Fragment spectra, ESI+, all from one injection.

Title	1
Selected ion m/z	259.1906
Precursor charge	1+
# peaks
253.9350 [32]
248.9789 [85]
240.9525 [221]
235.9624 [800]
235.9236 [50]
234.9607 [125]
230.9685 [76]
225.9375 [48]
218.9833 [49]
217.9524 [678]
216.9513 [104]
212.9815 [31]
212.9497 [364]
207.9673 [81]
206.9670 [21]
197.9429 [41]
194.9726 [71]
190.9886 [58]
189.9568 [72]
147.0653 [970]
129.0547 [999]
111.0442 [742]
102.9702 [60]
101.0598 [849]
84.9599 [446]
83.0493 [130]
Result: Assigned ions: 147.0653 C6H11O4+, 129.0547 C6H9O3+, 111.0442 C6H7O2+, 101.0598 C5H9O2+. [M+H]+ of C14H26O4; a weak lead is dibutyladipate, CCCCOC(=O)CCCCC(=O)OCCCC or something close to it. RT 32 s.
Possible structures for C14H26O4 [M+H]+ (probability): dibutyladipate, CCCCOC(=O)CCCCC(=O)OCCCC (0.38) | 6-octoxy-6-oxohexanoic acid, CCCCCCCCOC(=O)CCCCC(=O)O (0.10) | Diisobutyl adipate, CC(C)COC(=O)CCCCC(=O)OCC(C)C (0.06) | other (0.46)

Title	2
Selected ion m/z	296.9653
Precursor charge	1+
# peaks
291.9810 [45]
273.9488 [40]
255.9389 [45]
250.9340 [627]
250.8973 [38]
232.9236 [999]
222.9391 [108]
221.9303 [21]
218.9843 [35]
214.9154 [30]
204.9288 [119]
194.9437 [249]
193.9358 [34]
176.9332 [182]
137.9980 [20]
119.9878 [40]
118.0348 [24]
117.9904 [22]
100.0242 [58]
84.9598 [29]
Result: Likely inorganic or metal-containing ion. RT 34 s.

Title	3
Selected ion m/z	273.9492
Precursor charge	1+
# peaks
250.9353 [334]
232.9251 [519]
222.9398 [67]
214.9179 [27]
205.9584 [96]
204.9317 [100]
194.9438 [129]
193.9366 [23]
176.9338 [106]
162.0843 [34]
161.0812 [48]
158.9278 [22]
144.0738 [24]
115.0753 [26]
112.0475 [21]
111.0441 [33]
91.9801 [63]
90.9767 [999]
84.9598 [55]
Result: Likely inorganic or metal-containing ion. RT 34 s.

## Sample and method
Source given for the study: environmental samples
Mass spectrometer: Q Exactive
Sample: setting: coral reef, Moorea; material: reef seawater dissolved organic matter (PPL extract); extract: solid-phase extraction (PPL)
Title: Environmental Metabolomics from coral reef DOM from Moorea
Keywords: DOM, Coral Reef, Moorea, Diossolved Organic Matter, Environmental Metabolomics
